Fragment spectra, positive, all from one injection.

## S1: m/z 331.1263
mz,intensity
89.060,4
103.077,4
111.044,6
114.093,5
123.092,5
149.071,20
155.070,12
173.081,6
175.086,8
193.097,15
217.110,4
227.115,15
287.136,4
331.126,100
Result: Losses from the precursor: CO2 to 287.136. Likely formula C15H20N2O5 ([M+Na]+, ion C15H20N2NaO5+). Another ion of the same compound would help confirm this. RT 3.6 min.

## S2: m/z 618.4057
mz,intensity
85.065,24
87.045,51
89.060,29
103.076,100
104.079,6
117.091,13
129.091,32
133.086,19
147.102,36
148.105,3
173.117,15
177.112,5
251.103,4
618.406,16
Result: Tentatively C=CCOCCOCCOCCOCCOCCOCCOCCOCCOCCOCCOCCOCCOC (C28H56O13, [M+NH4]+). Likely class: Organooxygen compounds. RT 3.6 min.
Candidates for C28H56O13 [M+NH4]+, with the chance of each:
- C=CCOCCOCCOCCOCCOCCOCCOCCOCCOCCOCCOCCOCCOC: 58%
- COCCOCCOCCOCCOCCOCCOCCOCCOCCOCCOCCOC1CCCCO1: 5%
- C=COCCCOCCOCCOCCOCCOCCOCCOCCOCCOCCOCCOCCOC: 3%
- not listed: 34%

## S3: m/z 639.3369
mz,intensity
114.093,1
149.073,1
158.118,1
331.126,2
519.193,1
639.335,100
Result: Composition C28H56KO13+; not identified further. Another ion of the same compound would help confirm this. RT 3.6 min.

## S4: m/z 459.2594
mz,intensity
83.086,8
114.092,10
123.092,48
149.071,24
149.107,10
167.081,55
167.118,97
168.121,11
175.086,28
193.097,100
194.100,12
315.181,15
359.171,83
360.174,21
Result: Small ions: 83.086 C6H11+. Candidate ion formulas, none certain: C24H35N4O5+ (score 0.11, explains 96%). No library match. RT 3.6 min.

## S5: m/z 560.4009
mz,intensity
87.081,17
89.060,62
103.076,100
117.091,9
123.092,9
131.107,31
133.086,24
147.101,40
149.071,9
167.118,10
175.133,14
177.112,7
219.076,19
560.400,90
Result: Best ion formula, uncertain: C26H58NO11+. RT 3.6 min.

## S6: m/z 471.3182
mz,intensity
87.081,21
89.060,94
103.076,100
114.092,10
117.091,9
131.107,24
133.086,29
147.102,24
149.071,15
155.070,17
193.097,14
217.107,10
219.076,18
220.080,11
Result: Best ion formula, uncertain: C22H47O10+. Another ion of the same compound would help confirm this. RT 3.6 min.

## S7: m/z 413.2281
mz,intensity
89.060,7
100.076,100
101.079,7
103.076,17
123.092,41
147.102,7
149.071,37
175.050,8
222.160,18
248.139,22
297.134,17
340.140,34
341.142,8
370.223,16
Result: Losses from the precursor: HNCO to 370.223. Assigned ions: 149.071 C8H9N2O+, 123.092 C7H11N2+, 100.076 C5H10NO+. Best ion formula, uncertain: C21H29N6O3+. RT 3.7 min.

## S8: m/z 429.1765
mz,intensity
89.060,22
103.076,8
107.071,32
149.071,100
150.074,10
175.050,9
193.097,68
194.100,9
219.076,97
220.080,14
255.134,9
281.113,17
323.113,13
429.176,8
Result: Best ion formula, uncertain: C21H25N4O6+. RT 3.7 min.
Candidates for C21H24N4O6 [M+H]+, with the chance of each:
- Cc1ccc(NC(=O)Nc2ccc(C)c(NC(=O)OCCOCCO)c2)cc1N=C=O (in silico): 14%
- not listed: 86%

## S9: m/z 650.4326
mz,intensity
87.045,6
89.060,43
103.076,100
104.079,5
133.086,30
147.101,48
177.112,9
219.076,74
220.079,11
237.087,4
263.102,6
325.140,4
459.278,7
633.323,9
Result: Best ion formula, uncertain: C29H64NO14+. RT 3.7 min.

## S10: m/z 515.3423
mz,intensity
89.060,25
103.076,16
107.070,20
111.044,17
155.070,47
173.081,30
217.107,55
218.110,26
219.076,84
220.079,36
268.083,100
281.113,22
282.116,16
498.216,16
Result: Main product ions: 217.107 C10H17O5+, 111.044 C6H7O2+, 107.070 C4H11O3+, 103.076 C5H11O2+, 89.060 C4H9O2+. Best ion formula, uncertain: C24H51O11+. Some main peaks are unassigned, so the spectrum may be mixed. RT 3.7 min.

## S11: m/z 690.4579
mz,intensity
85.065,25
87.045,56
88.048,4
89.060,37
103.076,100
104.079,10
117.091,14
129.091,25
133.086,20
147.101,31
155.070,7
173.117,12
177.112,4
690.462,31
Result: Peaks explained: 147.101 C7H15O3+, 103.076 C5H11O2+, 89.060 C4H9O2+, 87.045 C4H7O2+. Best ion formula, uncertain: C32H68NO14+. RT 3.7 min.

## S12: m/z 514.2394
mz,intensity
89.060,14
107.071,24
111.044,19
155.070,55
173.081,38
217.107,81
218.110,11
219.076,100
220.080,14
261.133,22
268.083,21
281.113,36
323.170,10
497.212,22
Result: Losses from the precursor: NH3 to 497.212. Best ion formula, uncertain: C23H36N3O10+. RT 3.7 min.

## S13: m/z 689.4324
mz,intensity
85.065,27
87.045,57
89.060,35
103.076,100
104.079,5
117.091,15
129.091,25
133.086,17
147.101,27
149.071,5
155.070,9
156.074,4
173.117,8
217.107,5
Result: Best ion formula, uncertain: C32H65O15+. RT 3.7 min.

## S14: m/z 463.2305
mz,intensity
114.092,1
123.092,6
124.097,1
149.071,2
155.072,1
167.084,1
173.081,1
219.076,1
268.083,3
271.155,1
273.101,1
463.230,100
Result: Formula: undetermined. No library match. RT 3.7 min.

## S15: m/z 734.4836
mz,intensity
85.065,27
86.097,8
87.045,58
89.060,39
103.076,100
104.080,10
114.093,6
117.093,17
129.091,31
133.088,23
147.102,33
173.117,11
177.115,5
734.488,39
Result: Small ions: 89.060 C4H9O2+, 87.045 C4H7O2+, 86.097 C5H12N+. Candidate ion formulas, none certain: C41H68NO10+ (score 0.37, explains 91%). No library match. RT 3.7 min.

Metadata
Sample origin: Homo sapiens
Instrument: Q Exactive
Preparation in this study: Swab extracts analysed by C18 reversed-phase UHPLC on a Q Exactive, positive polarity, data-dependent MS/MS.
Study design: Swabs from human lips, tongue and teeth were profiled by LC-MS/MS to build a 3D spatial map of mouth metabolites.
Material: mouth swab
Method: C18 RP-UHPLC, Q Exactive, positive mode
Study: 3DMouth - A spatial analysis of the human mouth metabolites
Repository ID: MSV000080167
